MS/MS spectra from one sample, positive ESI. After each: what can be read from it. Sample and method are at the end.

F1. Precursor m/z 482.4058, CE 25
89.060/999; 133.086/476; 257.967/363; 269.714/403; 283.176/711 (C12H27O7+ loss of C13H29N); 414.676/459
Likely formula C25H52O7 ([M+NH4]+, ion C25H56NO7+). Class: Organooxygen compounds. A better scan would help confirm this. tR 1367 s.
Chance of each structure for C25H52O7 [M+NH4]+: CCCCCCCCCCCCCOCCOCCOCCOCCOCCOCCO, p=45%; none of these, p=55%

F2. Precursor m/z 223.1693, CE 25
95.086/476 (C7H11+ loss of C7H12O2); 156.191/363; 164.930/651; 168.109/435; 187.149/525 (C14H19+ loss of 2 H2O); 205.160/531 (C14H21O+ loss of H2O); 223.170/999 (precursor)
Composition C14H23O2+; not identified further. The spectrum may be mixed. tR 1370 s.
Chance of each structure for C14H22O2 [M+H]+: Rishitin, C=C(C)C1CCC2=C(C1)C(C)C(O)C(O)C2, p=8%; Kobusone, CC1(C)CC2C(=O)CCC3OC3(C)CCC21, p=8%; 15-oxatricyclo[6.6.1.02,7]pentadec-12-en-9-ol, OC1CCC=CCC2OC1C1CCCCC21, p=7%; CC1CC2OC2CC1C1(C)CCC2OC2C1, p=4%; CC1(C)CC23C(=O)CCC(O)C2(C)CCC13, p=4%; none of these, p=69%

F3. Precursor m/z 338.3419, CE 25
87.003/123; 88.113/999 (C5H14N+); 153.997/127; 230.152/134; 259.812/145; 314.704/142
Best ion formula, uncertain: C22H44NO+. The spectrum may be mixed. tR 1366 s.
Chance of each structure for C22H43NO [M+H]+: N-pentylheptadec-9-enamide, CCCCCCCC=CCCCCCCCC(=O)NCCCCC, p=23%; none of these, p=77%

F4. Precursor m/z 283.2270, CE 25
89.060/999; 98.948/223; 133.086/357; 219.173/248; 265.217/475 (C17H29O2+ loss of H2O)
Best ion formula, uncertain: C17H31O3+. The spectrum may be mixed. tR 1369 s.

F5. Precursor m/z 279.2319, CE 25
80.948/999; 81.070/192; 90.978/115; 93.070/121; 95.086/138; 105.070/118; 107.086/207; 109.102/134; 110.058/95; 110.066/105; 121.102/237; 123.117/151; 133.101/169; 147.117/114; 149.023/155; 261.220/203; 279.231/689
Small ions: 147.117 C11H15+, 123.117 C9H15+, 121.102 C9H13+, 109.102 C8H13+, 107.086 C8H11+, 105.070 C8H9+, 95.086 C7H11+, 93.070 C7H9+, 81.070 C6H9+. No confident formula. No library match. tR 1364 s.

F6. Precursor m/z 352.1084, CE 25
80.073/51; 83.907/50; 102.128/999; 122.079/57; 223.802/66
Small ions: 102.128 C6H16N+. Ranked ion formulas (unconfirmed): C9H22NO13+ (51% of fragment height). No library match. tR 1369 s.

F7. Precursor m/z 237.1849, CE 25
87.045/465 (C4H7O2+ loss of C11H18); 121.873/441; 237.185/999 (precursor)
Composition C15H25O2+; not identified further. A better scan would help confirm this. The spectrum may be mixed. tR 1368 s.
Chance of each structure for C15H24O2 [M+H]+: 3-Hydroxybisabola-1,10-dien-9-one, CC(C)=CC(=O)CC(C)C1C=CC(C)(O)CC1, p=10%; CC(C)=CC(=O)CC12CC(CC(O)C1C)C2C, p=4%; none of these, p=86%

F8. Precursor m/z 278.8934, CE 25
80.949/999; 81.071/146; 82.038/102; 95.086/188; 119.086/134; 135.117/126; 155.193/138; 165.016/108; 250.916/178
Reads as inorganic or metal-containing ion. A better scan would help confirm this. The spectrum may be mixed. tR 1371 s.

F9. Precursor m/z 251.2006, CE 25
79.055/149 (C6H7+ loss of C10H20O2); 81.071/157 (C6H9+ loss of C10H18O2); 85.102/98 (C6H13+ loss of C10H14O2); 93.071/139 (C7H9+ loss of C9H18O2); 95.086/177 (C7H11+ loss of C9H16O2); 97.066/152 (C6H9O+ loss of C10H18O); 99.081/112 (C6H11O+ loss of C10H16O); 105.070/108 (C8H9+ loss of C8H18O2); 107.086/200 (C8H11+ loss of C8H16O2); 109.102/130 (C8H13+ loss of C8H14O2); 111.081/122 (C7H11O+ loss of C9H16O); 113.096/161 (C7H13O+ loss of C9H14O); 119.086/237 (C9H11+ loss of C7H16O2); 121.101/159 (C9H13+ loss of C7H14O2); 127.112/104 (C8H15O+ loss of C8H12O); 131.086/107 (C10H11+ loss of C6H16O2); 133.101/188 (C10H13+ loss of C6H14O2); 135.081/160 (C9H11O+ loss of C7H16O); 135.117/194 (C10H15+ loss of C6H12O2); 141.127/192 (C9H17O+ loss of C7H10O); 147.118/193 (C11H15+ loss of C5H12O2); 149.098/104 (C10H13O+ loss of C6H14O); 159.116/115; 167.143/115; 173.132/91; 175.149/81 (C13H19+ loss of C3H8O2); 215.180/253 (C16H23+ loss of 2 H2O); 223.978/206; 233.190/242 (C16H25O+ loss of H2O); 241.987/829; 251.201/999 (precursor)
Composition C16H27O2+; not identified further. tR 1370 s.

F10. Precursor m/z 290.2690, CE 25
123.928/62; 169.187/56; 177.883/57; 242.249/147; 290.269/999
Composition C16H36NO3+; not identified further. tR 1367 s.

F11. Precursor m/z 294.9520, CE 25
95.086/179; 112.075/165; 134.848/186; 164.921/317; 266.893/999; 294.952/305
Reads as inorganic or metal-containing ion. The spectrum may be mixed. tR 1369 s.

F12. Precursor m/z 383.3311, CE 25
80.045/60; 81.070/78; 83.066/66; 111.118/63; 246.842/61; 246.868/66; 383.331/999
Best ion formula, uncertain: C27H43O+. A better scan would help confirm this. tR 1366 s.

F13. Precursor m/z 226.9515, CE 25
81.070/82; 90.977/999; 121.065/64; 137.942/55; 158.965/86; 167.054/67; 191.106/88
Probably not a sample metabolite as such: salt cluster ion, C3HO4F3Na3+. tR 1365 s.

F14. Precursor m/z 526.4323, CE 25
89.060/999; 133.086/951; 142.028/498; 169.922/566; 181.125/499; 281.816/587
Composition C27H60NO8+; not identified further. A better scan would help confirm this. tR 1368 s.

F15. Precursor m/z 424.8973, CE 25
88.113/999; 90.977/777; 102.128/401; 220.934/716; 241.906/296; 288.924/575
Reads as inorganic or metal-containing ion. The spectrum may be mixed. tR 1371 s.

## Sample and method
Sample origin: Homo sapiens
Acquired on: Thermo Q Exactive Orbitrap
Run details: method: positive ion mode; material: renal cancer cells; genotype: STBD1 knockdown (shSTBD1); extract: methanol-chloroform lipid extraction; medium: DMEM with 10% fetal bovine serum; strain: RCC4
Study: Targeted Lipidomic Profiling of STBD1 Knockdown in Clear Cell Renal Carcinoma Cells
